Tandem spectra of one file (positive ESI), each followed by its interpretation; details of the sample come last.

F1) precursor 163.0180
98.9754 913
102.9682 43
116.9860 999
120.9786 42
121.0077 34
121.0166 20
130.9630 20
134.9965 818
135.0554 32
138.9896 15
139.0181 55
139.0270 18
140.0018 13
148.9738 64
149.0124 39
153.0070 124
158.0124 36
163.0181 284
Probably not a sample metabolite as such: calcium adduct ion, CaC6H7N2O+.

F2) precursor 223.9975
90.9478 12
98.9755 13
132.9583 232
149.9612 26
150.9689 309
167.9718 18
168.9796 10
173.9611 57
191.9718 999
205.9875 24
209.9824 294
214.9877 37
Reads as inorganic or metal-containing ion.

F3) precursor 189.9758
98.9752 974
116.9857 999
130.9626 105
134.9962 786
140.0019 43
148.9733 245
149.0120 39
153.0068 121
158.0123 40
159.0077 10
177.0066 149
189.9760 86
Reads as inorganic or metal-containing ion.

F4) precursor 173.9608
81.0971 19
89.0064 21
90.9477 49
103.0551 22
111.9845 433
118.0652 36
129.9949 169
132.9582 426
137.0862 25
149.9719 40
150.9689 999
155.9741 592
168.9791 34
Reads as inorganic or metal-containing ion.

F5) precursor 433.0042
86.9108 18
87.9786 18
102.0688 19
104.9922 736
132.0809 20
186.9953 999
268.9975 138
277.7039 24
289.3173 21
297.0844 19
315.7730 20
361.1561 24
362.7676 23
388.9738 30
Probably not a sample metabolite as such: salt cluster ion, C10H15O10Na6+.

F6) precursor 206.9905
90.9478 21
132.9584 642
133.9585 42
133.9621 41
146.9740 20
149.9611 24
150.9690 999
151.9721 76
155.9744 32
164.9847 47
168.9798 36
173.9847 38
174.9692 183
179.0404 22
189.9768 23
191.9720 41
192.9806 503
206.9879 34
Reads as inorganic or metal-containing ion.

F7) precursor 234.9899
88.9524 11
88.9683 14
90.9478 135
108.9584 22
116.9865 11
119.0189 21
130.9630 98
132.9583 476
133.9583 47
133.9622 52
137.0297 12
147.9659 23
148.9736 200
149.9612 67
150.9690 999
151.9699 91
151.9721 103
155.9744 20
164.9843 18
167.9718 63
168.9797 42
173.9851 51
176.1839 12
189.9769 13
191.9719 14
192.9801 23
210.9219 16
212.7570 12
Reads as inorganic or metal-containing ion.

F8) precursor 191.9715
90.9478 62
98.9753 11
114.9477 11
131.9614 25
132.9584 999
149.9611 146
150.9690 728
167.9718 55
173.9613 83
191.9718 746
Reads as inorganic or metal-containing ion.

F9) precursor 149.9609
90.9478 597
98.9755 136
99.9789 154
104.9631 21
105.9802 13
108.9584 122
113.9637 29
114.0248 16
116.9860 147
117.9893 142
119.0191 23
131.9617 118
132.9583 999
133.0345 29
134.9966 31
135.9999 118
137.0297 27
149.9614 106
Reads as inorganic or metal-containing ion.

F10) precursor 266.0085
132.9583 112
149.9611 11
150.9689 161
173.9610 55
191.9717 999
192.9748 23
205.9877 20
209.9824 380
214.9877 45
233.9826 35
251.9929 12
Reads as inorganic or metal-containing ion.

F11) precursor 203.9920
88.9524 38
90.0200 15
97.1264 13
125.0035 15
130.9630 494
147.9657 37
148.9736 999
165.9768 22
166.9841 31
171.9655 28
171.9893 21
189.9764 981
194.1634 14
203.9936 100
Reads as inorganic or metal-containing ion.

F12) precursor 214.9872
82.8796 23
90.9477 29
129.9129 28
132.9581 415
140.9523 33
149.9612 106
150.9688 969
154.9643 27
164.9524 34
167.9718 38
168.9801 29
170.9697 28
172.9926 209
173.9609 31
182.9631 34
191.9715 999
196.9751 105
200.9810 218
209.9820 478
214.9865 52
Reads as inorganic or metal-containing ion.

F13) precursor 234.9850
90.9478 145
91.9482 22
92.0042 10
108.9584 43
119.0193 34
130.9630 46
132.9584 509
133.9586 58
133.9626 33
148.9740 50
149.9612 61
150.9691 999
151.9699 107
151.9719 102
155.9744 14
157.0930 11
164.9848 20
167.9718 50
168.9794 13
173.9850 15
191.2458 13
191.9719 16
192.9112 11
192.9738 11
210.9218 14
Reads as inorganic or metal-containing ion.

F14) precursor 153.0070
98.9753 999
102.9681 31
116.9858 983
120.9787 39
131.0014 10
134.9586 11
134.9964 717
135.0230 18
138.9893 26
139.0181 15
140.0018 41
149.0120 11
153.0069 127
Probably not a sample metabolite as such: calcium adduct ion, CaC2H9O5+.

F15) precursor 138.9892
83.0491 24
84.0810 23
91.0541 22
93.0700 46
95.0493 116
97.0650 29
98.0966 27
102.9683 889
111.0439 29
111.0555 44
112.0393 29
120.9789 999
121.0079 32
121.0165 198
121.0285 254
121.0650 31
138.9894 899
Losses from the precursor: H2O to 120.9789, 2 H2O to 102.9683. Formula: undetermined. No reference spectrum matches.
